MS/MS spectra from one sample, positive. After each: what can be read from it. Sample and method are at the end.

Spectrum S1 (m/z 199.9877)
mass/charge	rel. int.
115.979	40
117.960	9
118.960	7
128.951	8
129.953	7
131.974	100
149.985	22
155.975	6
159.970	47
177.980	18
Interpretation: Reads as inorganic or metal-containing ion. Confidence 0.80. Elutes at 14.2 min.

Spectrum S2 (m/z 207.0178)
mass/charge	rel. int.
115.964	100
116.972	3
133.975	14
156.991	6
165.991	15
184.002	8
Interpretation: Reads as inorganic or metal-containing ion. Confidence 0.80. Elutes at 14.1 min.

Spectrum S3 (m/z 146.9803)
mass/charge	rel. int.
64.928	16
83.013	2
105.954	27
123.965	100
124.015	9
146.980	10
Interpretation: Reads as inorganic or metal-containing ion. Confidence 0.80. Elutes at 14.1 min.

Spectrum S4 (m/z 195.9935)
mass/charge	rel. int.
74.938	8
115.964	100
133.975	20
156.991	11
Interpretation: Reads as inorganic or metal-containing ion. Confidence 0.80. Elutes at 14.1 min.

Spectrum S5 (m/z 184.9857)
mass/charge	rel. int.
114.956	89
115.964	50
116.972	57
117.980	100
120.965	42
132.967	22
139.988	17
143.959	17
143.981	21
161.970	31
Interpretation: Reads as inorganic or metal-containing ion. Confidence 0.80. Elutes at 14.1 min.

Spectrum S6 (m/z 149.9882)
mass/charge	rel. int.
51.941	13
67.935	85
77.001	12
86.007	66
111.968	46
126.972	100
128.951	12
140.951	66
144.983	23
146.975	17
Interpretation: Reads as inorganic or metal-containing ion. Confidence 0.80. Elutes at 14.1 min.

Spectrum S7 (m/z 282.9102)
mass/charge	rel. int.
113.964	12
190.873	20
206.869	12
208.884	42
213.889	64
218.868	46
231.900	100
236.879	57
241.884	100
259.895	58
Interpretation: Reads as inorganic or metal-containing ion. Confidence 0.80. Elutes at 14.1 min.

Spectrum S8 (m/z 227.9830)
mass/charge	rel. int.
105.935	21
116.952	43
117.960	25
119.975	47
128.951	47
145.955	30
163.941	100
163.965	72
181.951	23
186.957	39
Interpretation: Reads as inorganic or metal-containing ion. Confidence 0.80. Elutes at 14.1 min.

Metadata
Instrument: Q Exactive
Extract: methanol-water 4:1
Method: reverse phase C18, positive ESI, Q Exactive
Material: Onions
Title: Burger ingredients common human diet
Tags: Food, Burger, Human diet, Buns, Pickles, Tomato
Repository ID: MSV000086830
